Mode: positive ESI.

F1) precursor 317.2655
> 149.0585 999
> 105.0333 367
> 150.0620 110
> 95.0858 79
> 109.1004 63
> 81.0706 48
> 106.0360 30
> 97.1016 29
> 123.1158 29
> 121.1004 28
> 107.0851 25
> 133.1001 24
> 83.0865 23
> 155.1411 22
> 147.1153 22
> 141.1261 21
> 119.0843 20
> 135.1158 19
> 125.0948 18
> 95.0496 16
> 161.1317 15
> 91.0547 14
The ion is C18H37O4+. A better scan would help confirm this. Observed at 374 s.

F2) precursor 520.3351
> 184.0712 999 C5H15NO4P+
> 149.0587 170 C9H9O2+
> 185.0744 78
> 125.0000 41 C2H6O4P+
> 86.0972 26
> 105.0335 26
> 193.0821 19
> 520.3340 19 C26H51NO7P+ (precursor)
> 150.0639 18
> 517.3098 13
> 337.2710 13
> 518.3137 12
Ion C26H51NO7P+, likely [M+H]+ of C26H50NO7P; structure open. Likely class: Glycerophospholipids. A better scan would help confirm this. Confidence 0.89. Observed at 375 s.

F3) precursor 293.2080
> 293.2084 999 C18H29O3+ (precursor)
> 151.1108 397 C10H15O+
> 95.0477 201 C6H7O+
> 179.1398 146
> 121.0639 127 C8H9O+
> 91.0548 107 C7H7+
> 215.0208 100
> 149.0948 93 C10H13O+
> 107.0491 81 C7H7O+
> 163.1097 74 C11H15O+
> 105.0703 72 C8H9+
> 160.9932 68
> 119.0837 66 C9H11+
> 121.1009 66 C9H13+
> 105.0336 65 C7H5O+
> 135.1174 65 C10H15+
> 79.0556 65 C6H7+
> 179.0001 56
> 181.1198 56
> 247.2038 56 C17H27O+
> 93.0707 54 C7H9+
> 135.0829 53
The ion is C18H29O3+. A better scan would help confirm this. Confidence 0.91. Observed at 375 s.

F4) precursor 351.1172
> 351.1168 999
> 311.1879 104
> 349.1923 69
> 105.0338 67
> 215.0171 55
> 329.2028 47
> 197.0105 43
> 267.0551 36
The ion is C19H20NaO5+. Another ion of the same compound would help confirm this. Observed at 382 s.

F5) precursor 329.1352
> 149.0586 999 C9H9O2+
> 163.0736 245 C10H11O2+
> 105.0336 198 C7H5O+
> 119.0482 156 C8H7O+
> 150.0614 31
> 164.0778 30
> 91.0555 16
> 120.0533 15
> 105.0692 14
> 109.0993 13
> 133.1003 12
> 327.2419 11
> 311.1889 11
> 95.0485 11
> 151.1153 11
> 109.0649 10
Ion C19H21O5+, likely [M+H]+ of C19H20O5; structure open. A better scan would help confirm this. Confidence 0.78. Observed at 384 s.
Structure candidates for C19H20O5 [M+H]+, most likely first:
  2-(2-benzoyloxyethoxy)ethyl 4-methylbenzoate, Cc1ccc(C(=O)OCCOCCOC(=O)c2ccccc2)cc1 (0.43)
  something else (0.57)

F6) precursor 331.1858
> 149.0585 999
> 105.0332 288 C7H5O+
> 150.0616 117
> 331.1850 67 C18H28NaO4+ (precursor)
> 106.0362 22
> 215.0229 19
> 163.0725 15
> 153.0890 14
> 207.0491 12
> 109.1003 11
> 97.0640 10
Tentatively 2-(2-heptoxyethoxy)ethyl benzoate, CCCCCCCOCCOCCOC(=O)c1ccccc1 (C18H28O4, [M+Na]+). Confidence 0.58. Observed at 388 s.
Structure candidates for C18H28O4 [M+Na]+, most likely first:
  2-(2-heptoxyethoxy)ethyl benzoate, CCCCCCCOCCOCCOC(=O)c1ccccc1 (0.58)
  something else (0.42)

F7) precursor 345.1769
> 105.0332 999 C7H5O+
> 163.0735 844
> 345.1754 615 C15H31NaO5P+ (precursor)
> 289.1156 270 C11H23NaO5P+
> 164.0768 126
> 233.0509 119
> 106.0367 51
> 290.1219 37
> 215.0413 32
> 81.0740 28
> 149.0577 27
> 77.0414 24
> 133.0998 23
> 267.0487 22
Ion formula probably C15H31NaO5P+. Likely class: Organic phosphonic acids and derivatives. A better scan would help confirm this. Confidence 0.74. Observed at 388 s.
Structure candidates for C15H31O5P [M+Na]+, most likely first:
  butyl 3-dibutoxyphosphorylpropanoate, CCCCOC(=O)CCP(=O)(OCCCC)OCCCC (0.29)
  butyl 2-dibutoxyphosphorylpropanoate, CCCCOC(=O)C(C)P(=O)(OCCCC)OCCCC (0.04)
  something else (0.67)

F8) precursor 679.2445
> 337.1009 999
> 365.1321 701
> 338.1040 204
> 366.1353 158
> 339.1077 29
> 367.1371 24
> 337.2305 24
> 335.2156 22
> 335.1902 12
Ion formula probably C38H40NaO10+. Another ion of the same compound would help confirm this. Confidence 0.58. Observed at 395 s.

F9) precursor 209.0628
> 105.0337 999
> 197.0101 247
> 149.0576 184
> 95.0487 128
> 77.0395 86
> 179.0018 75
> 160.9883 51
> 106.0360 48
Possibly a dimer of the ion at 105.0337. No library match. Tentative formulas, best first: C11H13O2S+ (63% of fragment height). If C11H13O2S+: assigned ions: 149.0576 C9H9O2+, 105.0337 C7H5O+, 95.0487 C6H7O+, 77.0395 C6H5+. Observed at 398 s.

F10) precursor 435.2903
> 155.0693 999 C8H11O3+
> 163.1306 218
> 157.0837 208
> 111.0431 156 C6H7O2+
> 173.0781 147
> 89.0603 139 C4H9O2+
> 156.0721 109
> 317.1931 89 C16H29O6+
> 145.1216 81 C8H17O2+
> 217.1039 80
> 95.0862 62 C7H11+
> 105.0328 60 C7H5O+
> 266.2797 57
> 215.0180 52
> 261.1282 50
> 149.0574 49
> 101.0945 46 C6H13O+
> 127.0736 43 C7H11O2+
> 107.0692 40
> 164.1346 39
> 113.0550 33
> 255.1576 32
Ion formula probably C22H43O8+. Another ion of the same compound would help confirm this. Confidence 0.85. Observed at 400 s.

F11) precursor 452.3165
> 155.0684 999 C8H11O3+
> 163.1319 434 C8H19O3+
> 145.1199 370
> 157.0847 267 C8H13O3+
> 89.0593 261 C4H9O2+
> 317.1928 234
> 111.0436 229 C6H7O2+
> 173.0796 186 C8H13O4+
> 217.1043 161 C10H17O5+
> 255.1581 154
> 295.0711 153
> 105.0335 137 C7H5O+
> 261.1301 112
> 149.0580 94 C9H9O2+
> 101.0962 89 C6H13O+
> 156.0730 86
> 107.0678 75
> 161.1304 63 C12H17+
> 164.1334 59
> 273.1684 57
> 450.2893 56
> 318.1953 54
Tentatively Bis[2-(2-butoxyethoxy)ethyl] hexandioate, CCCCOCCOCCOC(=O)CCCCC(=O)OCCOCCOCCCC (C22H42O8, [M+NH4]+). Confidence 0.66. Observed at 402 s.
Structure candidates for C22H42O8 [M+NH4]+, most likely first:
  Bis[2-(2-butoxyethoxy)ethyl] hexandioate, CCCCOCCOCCOC(=O)CCCCC(=O)OCCOCCOCCCC (0.66)
  bis[2-[2-(2-methylpropoxy)ethoxy]ethyl] hexanedioate, CC(C)COCCOCCOC(=O)CCCCC(=O)OCCOCCOCC(C)C (0.05)
  something else (0.29)

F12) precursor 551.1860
> 149.0585 999 C9H9O2+
> 150.0615 116
> 105.0335 102 C7H5O+
> 193.0838 76 C11H13O3+
> 163.0752 11
The ion is C30H31O10+. Likely class: Benzene and substituted derivatives. A better scan would help confirm this. Confidence 0.91. Observed at 402 s.

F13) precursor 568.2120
> 149.0585 999 C9H9O2+
> 193.0839 123 C11H13O3+
> 150.0622 108
> 105.0330 85 C7H5O+
> 381.0900 43
> 233.0762 36
> 227.1727 31
> 451.1293 20
> 340.2546 14
> 199.1791 11
> 194.0876 10
Ion C30H34NO10+, likely [M+NH4]+ of C30H30O10; structure open. A better scan would help confirm this. Confidence 0.80. Observed at 402 s.
Structure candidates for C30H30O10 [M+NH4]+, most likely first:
  O=C(OCCOCCOC(=O)c1ccccc1C(=O)OCCOCCOC(=O)c1ccccc1)c1ccccc1 (in silico) (0.14)
  something else (0.86)

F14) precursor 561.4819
> 561.4816 999 C36H65O4+ (precursor)
> 543.4717 129 C36H63O3+
> 307.2594 128 C20H35O2+
> 321.2773 117 C21H37O2+
> 419.3831 101 C28H51O2+
> 559.3737 98
> 95.0862 91 C7H11+
> 109.1011 87 C8H13+
> 463.3710 79
> 293.2459 76 C19H33O2+
> 405.3683 75 C27H49O2+
> 445.3640 64 C29H49O3+
> 165.1632 64 C12H21+
> 449.3604 62 C28H49O4+
> 81.0705 61 C6H9+
> 391.3536 57 C26H47O2+
> 477.3904 55 C30H53O4+
> 544.4770 49
> 151.1456 48
> 121.1020 46 C9H13+
> 135.1153 39 C10H15+
> 420.3904 39
Ion formula probably C36H65O4+. A better scan would help confirm this. Confidence 0.71. Observed at 405 s.

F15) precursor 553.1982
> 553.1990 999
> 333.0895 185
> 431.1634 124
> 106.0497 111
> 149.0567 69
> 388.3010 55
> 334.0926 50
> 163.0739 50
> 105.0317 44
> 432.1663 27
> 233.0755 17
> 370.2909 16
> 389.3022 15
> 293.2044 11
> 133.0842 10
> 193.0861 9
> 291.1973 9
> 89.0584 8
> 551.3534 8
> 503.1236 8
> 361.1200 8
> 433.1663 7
Ion formula probably C28H34NaO10+. A better scan would help confirm this. Observed at 409 s.

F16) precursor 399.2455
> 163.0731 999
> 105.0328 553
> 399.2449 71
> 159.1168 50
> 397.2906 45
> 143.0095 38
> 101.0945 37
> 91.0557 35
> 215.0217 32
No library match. Formula: undetermined. Observed at 412 s.

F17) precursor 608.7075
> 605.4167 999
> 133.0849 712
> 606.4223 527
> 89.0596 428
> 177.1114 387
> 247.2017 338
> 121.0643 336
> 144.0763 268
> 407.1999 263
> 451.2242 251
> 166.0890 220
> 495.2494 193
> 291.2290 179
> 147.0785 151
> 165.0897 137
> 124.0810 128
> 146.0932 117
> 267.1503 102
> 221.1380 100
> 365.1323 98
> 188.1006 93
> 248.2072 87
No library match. Formula: undetermined. By mass alone: 89.0596 C4H9O2+. Observed at 413 s.

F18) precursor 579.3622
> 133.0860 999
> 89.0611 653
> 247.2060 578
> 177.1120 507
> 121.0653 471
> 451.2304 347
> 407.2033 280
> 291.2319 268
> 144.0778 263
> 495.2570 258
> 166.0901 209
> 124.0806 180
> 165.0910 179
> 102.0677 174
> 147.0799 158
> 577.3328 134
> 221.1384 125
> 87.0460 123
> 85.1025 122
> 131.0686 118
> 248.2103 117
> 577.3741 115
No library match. Formula: undetermined. By mass alone: 89.0611 C4H9O2+, 85.1025 C6H13+. Observed at 415 s.

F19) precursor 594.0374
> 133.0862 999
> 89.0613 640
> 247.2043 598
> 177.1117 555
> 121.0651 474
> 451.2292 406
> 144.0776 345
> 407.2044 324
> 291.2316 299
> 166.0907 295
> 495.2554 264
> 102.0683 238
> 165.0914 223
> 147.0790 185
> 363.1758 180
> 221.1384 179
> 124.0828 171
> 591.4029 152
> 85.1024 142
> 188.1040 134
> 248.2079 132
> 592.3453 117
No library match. Formula: undetermined. By mass alone: 89.0613 C4H9O2+, 85.1024 C6H13+. Observed at 415 s.

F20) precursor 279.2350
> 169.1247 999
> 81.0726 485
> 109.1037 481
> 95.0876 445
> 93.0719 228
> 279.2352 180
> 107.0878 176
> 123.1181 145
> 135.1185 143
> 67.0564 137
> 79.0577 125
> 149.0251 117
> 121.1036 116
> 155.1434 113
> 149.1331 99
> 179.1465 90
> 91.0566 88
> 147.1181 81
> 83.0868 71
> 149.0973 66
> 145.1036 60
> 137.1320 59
The ion is C18H31O2+. A better scan would help confirm this. Much of the strong signal is not assigned to this ion. Observed at 423 s.

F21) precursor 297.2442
> 153.1287 999 C10H17O+
> 183.1390 995 C11H19O2+
> 95.0871 422 C7H11+
> 135.1182 416 C10H15+
> 93.0718 371
> 109.1024 366 C8H13+
> 81.0722 346
> 169.1601 330 C11H21O+
> 107.0873 316
> 251.2386 262 C17H31O+
> 83.0879 252
> 121.1027 247 C9H13+
> 79.0563 175
> 97.0666 172
> 83.0515 124
> 69.0728 122
> 184.1430 113
> 154.1326 100
> 91.0562 95
> 149.1332 87 C11H17+
> 145.1029 86
> 123.1184 83 C9H15+
The ion is C18H33O3+. Confidence 1.00. Observed at 427 s.

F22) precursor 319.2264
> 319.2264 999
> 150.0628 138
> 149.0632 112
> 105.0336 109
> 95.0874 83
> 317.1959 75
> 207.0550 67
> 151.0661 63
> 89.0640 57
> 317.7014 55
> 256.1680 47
Ion formula probably C20H31O3+. A better scan would help confirm this. Observed at 428 s.

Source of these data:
Source: Homo sapiens
Mass spectrometer: maXis
Preparation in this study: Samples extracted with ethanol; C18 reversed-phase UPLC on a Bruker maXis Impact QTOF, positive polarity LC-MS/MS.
This injection: clinical group: healthy late preterm infant; method: C18 RP-UPLC maXis Impact positive mode; material: oral cavity swab
